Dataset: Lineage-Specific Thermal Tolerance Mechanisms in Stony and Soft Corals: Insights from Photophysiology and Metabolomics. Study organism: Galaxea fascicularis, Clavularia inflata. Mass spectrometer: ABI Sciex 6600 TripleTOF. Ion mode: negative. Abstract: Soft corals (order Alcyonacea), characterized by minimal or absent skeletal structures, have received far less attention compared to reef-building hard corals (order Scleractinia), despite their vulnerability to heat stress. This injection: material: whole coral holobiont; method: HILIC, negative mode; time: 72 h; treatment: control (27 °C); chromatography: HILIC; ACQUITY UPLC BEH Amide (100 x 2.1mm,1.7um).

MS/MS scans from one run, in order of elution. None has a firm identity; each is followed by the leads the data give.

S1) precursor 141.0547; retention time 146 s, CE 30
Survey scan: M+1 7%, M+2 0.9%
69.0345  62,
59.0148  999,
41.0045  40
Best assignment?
Ion C7H9O3-, likely [M-H]- of C7H10O3; structure open. (p = 0.87).
Peak assignments: 59.0148 = C2H3O2- (C5H6O lost); 69.0345 = C4H5O- (C3H4O2 lost)

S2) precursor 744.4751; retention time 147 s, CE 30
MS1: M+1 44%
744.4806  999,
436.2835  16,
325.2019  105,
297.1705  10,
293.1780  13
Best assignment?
[M-H]- of C39H72NO10P; a weak lead is CCCCCCCCCCCCCCC=COCC(COP(=O)(O)OCCN)OC(=O)CC=CCC1C(O)CC(O)C1C=CC(O)CCCCC or something close to it. (p = 0.51).
Peak assignments: 297.1705 = C16H25O5-; 325.2019 = C18H29O5-; 436.2835 = C21H43NO6P-; 744.4806 = C39H71NO10P- (precursor)
Structure candidates for C39H72NO10P [M-H]-, most likely first: CCCCCCCCCCCCCCC=COCC(COP(=O)(O)OCCN)OC(=O)CC=CCC1C(O)CC(O)C1C=CC(O)CCCCC (40%); CCCCCCCCCCCCCCC=COC(COC(=O)CC=CCC1C(O)CC(O)C1C=CC(O)CCCCC)COP(=O)(O)OCCN (37%); none of these (23%)

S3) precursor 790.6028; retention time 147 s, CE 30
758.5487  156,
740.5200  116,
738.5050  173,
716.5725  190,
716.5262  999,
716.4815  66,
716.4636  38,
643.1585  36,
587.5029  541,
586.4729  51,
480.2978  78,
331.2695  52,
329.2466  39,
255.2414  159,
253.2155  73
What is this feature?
A weak lead: HexCer 36:0;O3, C42H83NO9, [M+HCOO]-. (p = 0.53) The spectrum may be mixed.
Peak assignments: 253.2155 = C16H29O2-; 716.5262 = C39H74NO10- (C4H10O lost); 716.5725 = C40H78NO9- (C3H6O2 lost); 758.5487 = C42H78O11-•

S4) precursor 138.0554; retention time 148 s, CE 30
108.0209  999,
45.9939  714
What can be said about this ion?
Ion C7H8NO2-, likely [M-H]- of C7H9NO2; structure open. (p = 0.70) The spectrum may be mixed.
Peak assignments: 108.0209 = C6H4O2-•
Structure candidates for C7H9NO2 [M-H]-, most likely first: 4-(aminomethoxy)phenol, NCOc1ccc(O)cc1 (6%); 3,4-Dihydroxybenzylamine, NCc1ccc(O)c(O)c1 (4%); none of these (90%)

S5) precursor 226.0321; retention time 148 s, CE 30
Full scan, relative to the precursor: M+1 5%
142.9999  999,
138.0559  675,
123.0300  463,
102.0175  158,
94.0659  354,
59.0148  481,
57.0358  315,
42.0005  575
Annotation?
By mass alone: 59.0148 C2H3O2-.

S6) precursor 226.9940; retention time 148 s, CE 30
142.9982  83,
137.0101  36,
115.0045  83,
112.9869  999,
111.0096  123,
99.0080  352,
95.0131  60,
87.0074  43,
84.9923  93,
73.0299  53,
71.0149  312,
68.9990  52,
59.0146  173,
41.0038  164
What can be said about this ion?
Best ion formula, uncertain: C6H8ClO7-. (p = 0.53).
Peak assignments: 41.0038 = C2HO-; 59.0146 = C2H3O2-; 68.9990 = C3HO2-; 71.0149 = C3H3O2-; 73.0299 = C3H5O2-; 84.9923 = C3HO3-; 95.0131 = C5H3O2-; 99.0080 = C4H3O3-; 111.0096 = C5H3O3-; 112.9869 = C4HO4-; 115.0045 = C4H3O4-; 142.9982 = C5H3O5- (CH5ClO2 lost)
Structure candidates for C6H8O7 [M+Cl]-, most likely first: 5-[(1S)-1,2-dihydroxyethyl]-3,4,5-trihydroxyfuran-2-one, O=C1OC(O)(C(O)CO)C(O)=C1O (9%); O=C1OC(C(O)CO)C(O)=C1OO (6%); none of these (85%)

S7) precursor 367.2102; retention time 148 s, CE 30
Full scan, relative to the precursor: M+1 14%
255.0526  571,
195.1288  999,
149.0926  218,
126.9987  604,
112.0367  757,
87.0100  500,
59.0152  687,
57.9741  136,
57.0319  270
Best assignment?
Best ion formula, uncertain: C20H31O6-. This scan alone may not settle the call. Much of the strong signal is not assigned to this ion.

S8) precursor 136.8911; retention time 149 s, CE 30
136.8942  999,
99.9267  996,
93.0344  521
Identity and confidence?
Likely inorganic or metal-containing ion. This scan alone may not settle the call. (p = 0.77)

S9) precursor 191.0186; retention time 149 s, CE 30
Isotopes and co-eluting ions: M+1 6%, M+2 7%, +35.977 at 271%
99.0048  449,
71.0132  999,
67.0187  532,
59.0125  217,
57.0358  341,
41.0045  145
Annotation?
Ion C6H7O7-, likely [M-H]- of C6H8O7; structure open. This scan alone may not settle the call. (p = 0.79).
Peak assignments: 67.0187 = C4H3O-; 71.0132 = C3H3O2-
Structure candidates for C6H8O7 [M-H]-, most likely first: Glucaro-1,4-lactone, O=C1OC(C(O)C(=O)O)C(O)C1O (22%); Isocitric acid, O=C(O)CC(C(=O)O)C(O)C(=O)O (10%); galactaro-1,5-lactone, O=C1OC(C(=O)O)C(O)C(O)C1O (9%); 2,3,4,5-tetrahydroxy-6-oxohex-2-enoic acid, O=CC(O)C(O)C(O)=C(O)C(=O)O (3%); none of these (56%)

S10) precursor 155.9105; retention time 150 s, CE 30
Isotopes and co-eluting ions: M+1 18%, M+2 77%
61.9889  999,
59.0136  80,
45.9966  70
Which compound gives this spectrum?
Likely inorganic or metal-containing ion. This scan alone may not settle the call. (p = 0.78)

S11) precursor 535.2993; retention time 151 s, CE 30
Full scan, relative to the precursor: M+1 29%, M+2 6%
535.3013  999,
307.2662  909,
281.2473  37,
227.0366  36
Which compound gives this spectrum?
A weak lead: LPG 20:2, C26H49O9P, [M-H]-. (p = 0.61).
Peak assignments: 281.2473 = C18H33O2-; 307.2662 = C20H35O2-; 535.3013 = C26H48O9P- (precursor)

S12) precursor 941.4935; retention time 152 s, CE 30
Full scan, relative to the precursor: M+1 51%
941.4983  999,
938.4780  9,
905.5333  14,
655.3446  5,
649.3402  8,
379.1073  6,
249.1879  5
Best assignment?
Best ion formula, uncertain: C49H79ClO13P-. Another ion of the same compound would help confirm this.

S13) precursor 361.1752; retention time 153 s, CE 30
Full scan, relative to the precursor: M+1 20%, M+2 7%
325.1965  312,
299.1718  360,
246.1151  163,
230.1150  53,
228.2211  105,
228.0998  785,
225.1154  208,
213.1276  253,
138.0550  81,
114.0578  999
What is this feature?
Best ion formula, uncertain: C19H25N2O5-.

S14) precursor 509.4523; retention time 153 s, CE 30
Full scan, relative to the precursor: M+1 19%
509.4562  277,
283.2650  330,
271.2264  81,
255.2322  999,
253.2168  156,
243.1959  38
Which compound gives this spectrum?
Best ion formula, uncertain: C32H61O4-. This scan alone may not settle the call. (p = 0.80).
Peak assignments: 253.2168 = C16H29O2-; 255.2322 = C16H31O2-; 271.2264 = C16H31O3-; 283.2650 = C18H35O2-; 509.4562 = C32H61O4- (precursor)

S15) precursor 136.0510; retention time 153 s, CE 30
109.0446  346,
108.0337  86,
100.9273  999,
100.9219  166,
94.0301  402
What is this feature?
Ion C6H6N3O-, likely [M-H]- of C6H7N3O; structure open. Much of the strong signal is not assigned to this ion.

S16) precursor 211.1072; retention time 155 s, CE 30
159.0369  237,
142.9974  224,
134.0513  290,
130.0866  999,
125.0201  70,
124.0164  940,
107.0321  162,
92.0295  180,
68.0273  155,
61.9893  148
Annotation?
Candidate ion formulas, none certain: C10H15N2O3- (score 0.30, explains 51%).

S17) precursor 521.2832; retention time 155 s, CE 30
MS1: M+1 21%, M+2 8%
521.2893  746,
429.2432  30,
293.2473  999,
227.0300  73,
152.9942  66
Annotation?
Ion C25H46O9P-, likely [M-H]- of C25H47O9P; structure open. (p = 0.99).
Peak assignments: 293.2473 = C19H33O2-; 521.2893 = C25H46O9P- (precursor)

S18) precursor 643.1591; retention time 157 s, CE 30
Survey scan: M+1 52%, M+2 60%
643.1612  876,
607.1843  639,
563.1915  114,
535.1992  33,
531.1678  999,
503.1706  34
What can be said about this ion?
Precursor loses HCl to 607.1843, HPO3 to 563.1915.

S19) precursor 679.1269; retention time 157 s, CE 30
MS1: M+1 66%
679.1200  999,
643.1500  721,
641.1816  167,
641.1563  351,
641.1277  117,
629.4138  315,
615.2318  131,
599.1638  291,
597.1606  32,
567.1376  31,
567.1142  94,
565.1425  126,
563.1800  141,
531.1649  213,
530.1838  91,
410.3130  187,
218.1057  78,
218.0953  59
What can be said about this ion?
Precursor loses HCl to 643.1500, HPO3 to 599.1638.

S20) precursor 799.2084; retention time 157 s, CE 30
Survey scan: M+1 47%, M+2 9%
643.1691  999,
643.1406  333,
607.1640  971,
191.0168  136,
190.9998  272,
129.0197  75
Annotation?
Best ion formula, uncertain: C38H39O19-. (p = 0.51).
Peak assignments: 129.0197 = C5H5O4-; 643.1691 = C31H31O15-

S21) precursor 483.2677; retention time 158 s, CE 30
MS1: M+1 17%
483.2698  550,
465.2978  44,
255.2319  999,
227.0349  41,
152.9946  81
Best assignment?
A weak lead: LPG 16:0, C22H45O9P, [M-H]-. (p = 0.65).
Peak assignments: 152.9946 = C3H6O5P-; 255.2319 = C16H31O2-; 483.2698 = C22H44O9P- (precursor)

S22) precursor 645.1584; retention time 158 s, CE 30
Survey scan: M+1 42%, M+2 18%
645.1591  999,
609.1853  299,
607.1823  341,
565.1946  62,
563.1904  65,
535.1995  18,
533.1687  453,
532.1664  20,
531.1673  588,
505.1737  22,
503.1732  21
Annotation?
Precursor loses HCl to 609.1853, HPO3 to 565.1946.

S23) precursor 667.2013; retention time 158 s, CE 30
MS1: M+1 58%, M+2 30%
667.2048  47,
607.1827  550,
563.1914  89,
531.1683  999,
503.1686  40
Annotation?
Best ion formula, uncertain: C34H35O14-. (p = 0.57).
Peak assignments: 563.1914 = C31H31O10-; 607.1827 = C32H31O12- (C2H4O2 lost); 667.2048 = C34H35O14- (precursor)

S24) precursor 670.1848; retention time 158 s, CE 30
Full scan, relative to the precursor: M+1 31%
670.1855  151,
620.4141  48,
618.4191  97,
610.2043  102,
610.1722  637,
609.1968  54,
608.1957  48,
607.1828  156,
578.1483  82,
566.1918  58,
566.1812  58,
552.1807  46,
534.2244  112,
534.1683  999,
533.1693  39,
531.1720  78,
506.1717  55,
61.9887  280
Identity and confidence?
Candidate ion formulas, none certain: C29H37NO15P- (score 0.12, explains 92%).

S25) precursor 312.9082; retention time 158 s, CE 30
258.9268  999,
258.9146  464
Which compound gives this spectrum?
Likely inorganic or metal-containing ion. This scan alone may not settle the call. (p = 0.78)
